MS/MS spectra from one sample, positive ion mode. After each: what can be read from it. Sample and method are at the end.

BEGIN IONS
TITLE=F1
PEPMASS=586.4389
95.0842 7 C7H11+
109.1001 9 C8H13+
111.1147 6 C8H15+
135.1196 5
170.0372 9
174.0316 12
226.0965 7
230.0942 6
240.1167 6
250.0623 27
252.2682 8 C17H34N+
270.2757 6
282.1622 5
306.1251 28
362.1864 40 C20H29NO3P+
363.1930 9
418.2509 38 C24H37NO3P+ (loss of C12H24)
419.2560 19
474.3134 46 C28H45NO3P+ (loss of C8H16)
475.3036 6
506.4940 9
524.5004 43
525.5035 16
530.3729 63 C32H53NO3P+ (loss of C4H8)
530.8109 5
531.3750 15
566.5146 18
586.4363 100 C36H61NO3P+ precursor
END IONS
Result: Ion C36H61NO3P+, likely [M+H]+ of C36H60NO3P; structure open. RT 8.7 min.

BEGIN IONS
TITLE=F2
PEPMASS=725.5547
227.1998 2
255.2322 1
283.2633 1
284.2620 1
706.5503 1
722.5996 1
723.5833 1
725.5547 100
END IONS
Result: [M+Na]+ of C40H78O9; a weak lead is CCCCCCCCCCCCCCCC(=O)OCCOCCOCCOCCOCCOCCOC(=O)CCCCCCCCCCC or something close to it. RT 8.7 min.

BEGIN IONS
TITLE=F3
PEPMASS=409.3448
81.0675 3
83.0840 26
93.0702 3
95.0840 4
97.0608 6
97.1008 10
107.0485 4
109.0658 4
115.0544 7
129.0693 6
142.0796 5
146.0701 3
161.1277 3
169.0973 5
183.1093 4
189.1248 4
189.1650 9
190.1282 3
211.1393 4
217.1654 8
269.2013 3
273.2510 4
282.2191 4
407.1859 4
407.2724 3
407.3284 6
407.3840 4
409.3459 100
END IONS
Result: Ion formula probably C29H45O+. A better scan would help confirm this. RT 8.8 min.

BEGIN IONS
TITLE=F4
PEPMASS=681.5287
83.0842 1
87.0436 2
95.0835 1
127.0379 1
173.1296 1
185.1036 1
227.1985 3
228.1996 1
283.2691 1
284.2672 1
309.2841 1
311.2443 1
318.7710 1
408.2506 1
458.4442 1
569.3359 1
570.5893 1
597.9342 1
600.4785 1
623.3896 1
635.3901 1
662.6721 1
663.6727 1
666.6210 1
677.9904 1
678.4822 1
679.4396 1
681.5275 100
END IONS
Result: Ion formula probably C38H74NaO8+. Another ion of the same compound would help confirm this. RT 8.9 min.

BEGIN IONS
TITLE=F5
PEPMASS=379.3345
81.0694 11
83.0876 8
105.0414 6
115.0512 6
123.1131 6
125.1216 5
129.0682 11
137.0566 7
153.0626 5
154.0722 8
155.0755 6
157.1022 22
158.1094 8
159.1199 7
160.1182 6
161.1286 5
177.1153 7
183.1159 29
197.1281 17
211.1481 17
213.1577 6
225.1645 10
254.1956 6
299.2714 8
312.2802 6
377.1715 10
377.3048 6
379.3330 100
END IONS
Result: Ion formula probably C28H43+. RT 9.0 min.

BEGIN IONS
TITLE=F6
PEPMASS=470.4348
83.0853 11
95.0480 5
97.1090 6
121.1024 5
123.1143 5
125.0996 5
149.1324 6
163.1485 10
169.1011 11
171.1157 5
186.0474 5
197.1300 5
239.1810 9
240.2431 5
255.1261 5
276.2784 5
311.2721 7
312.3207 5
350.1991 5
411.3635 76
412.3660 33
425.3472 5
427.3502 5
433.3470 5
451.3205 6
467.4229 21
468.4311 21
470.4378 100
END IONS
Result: Fragments with one fitting formula: 171.1157 C13H15+, 149.1324 C11H17+, 83.0853 C6H11+. Formula: undetermined. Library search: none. RT 9.0 min.

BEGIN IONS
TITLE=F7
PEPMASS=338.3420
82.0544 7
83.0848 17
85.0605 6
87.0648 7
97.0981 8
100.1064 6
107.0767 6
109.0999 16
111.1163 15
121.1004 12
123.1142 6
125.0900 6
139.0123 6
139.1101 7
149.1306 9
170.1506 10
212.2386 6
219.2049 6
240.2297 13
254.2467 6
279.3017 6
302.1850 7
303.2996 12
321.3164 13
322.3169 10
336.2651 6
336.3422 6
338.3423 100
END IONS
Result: Likely the lipid FA 22:1 amide (C22H43NO, [M+H]+). RT 9.0 min.

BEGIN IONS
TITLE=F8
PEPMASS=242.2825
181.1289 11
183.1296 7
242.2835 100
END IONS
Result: Composition C16H36N+; not identified further. A better scan would help confirm this. RT 9.2 min.

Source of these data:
Organism or sample type: Homo sapiens
Mass spectrometer: maXis
Study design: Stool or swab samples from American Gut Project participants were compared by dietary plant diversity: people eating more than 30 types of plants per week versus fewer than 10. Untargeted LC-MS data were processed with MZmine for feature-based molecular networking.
Method: maXis QTOF LC-MS
Project: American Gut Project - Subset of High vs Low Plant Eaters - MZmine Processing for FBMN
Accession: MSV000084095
